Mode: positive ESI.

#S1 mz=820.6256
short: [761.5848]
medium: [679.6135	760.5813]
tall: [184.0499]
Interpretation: Best ion formula, uncertain: C48H87NO7P+. A better scan would help confirm this. It comes off at 21.6 min.
Peak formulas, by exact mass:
760.5813 C46H81O6P+•

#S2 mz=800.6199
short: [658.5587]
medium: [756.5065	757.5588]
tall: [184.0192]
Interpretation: Best ion formula, uncertain: C45H87NO8P+. Much of the strong signal is not assigned to this ion. It comes off at 21.7 min.

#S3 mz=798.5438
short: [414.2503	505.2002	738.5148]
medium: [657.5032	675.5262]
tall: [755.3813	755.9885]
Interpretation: Ion formula C45H78NNaO7P+; adduct and structure open. A better scan would help confirm this. Much of the strong signal is not assigned to this ion. It comes off at 21.7 min.

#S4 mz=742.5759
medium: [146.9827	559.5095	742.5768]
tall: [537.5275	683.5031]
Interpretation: Ion C40H82NNaO7P+, likely [M+Na]+ of C40H82NO7P; structure open. It comes off at 21.7 min.
Peak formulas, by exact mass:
146.9827 C2H5NaO4P+
537.5275 C35H69O3+
559.5095 C35H68NaO3+
683.5031 C37H73NaO7P+ (C3H9N lost)
742.5768 C40H82NNaO7P+ precursor

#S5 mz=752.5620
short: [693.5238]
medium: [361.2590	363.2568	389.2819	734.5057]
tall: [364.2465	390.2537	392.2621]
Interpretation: Best ion formula, uncertain: C43H79NO7P+. It comes off at 21.8 min.

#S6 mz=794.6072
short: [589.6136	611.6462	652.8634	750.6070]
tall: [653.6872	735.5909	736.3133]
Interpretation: Ion formula C44H86NNaO7P+; adduct and structure open. A better scan would help confirm this. It comes off at 21.9 min.

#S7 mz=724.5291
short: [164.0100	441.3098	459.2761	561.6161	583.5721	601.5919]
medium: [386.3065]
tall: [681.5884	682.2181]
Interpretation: Ion formula C39H76NNaO7P+; adduct and structure open. A better scan would help confirm this. Much of the strong signal is not assigned to this ion. It comes off at 21.9 min.

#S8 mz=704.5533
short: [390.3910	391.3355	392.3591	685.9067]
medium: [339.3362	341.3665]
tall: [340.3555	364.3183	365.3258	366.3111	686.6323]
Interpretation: Best ion formula, uncertain: C39H77NO7P+. What was isolated is the M+2 isotope of that ion. It comes off at 21.9 min.

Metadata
Organism or sample type: Homo sapiens
Mass spectrometer: LTQ Orbitrap Velos
Time: 48 h
Strain: HEK293T
Treatment: viral protein orf10 plasmid
Material: cells
Dataset: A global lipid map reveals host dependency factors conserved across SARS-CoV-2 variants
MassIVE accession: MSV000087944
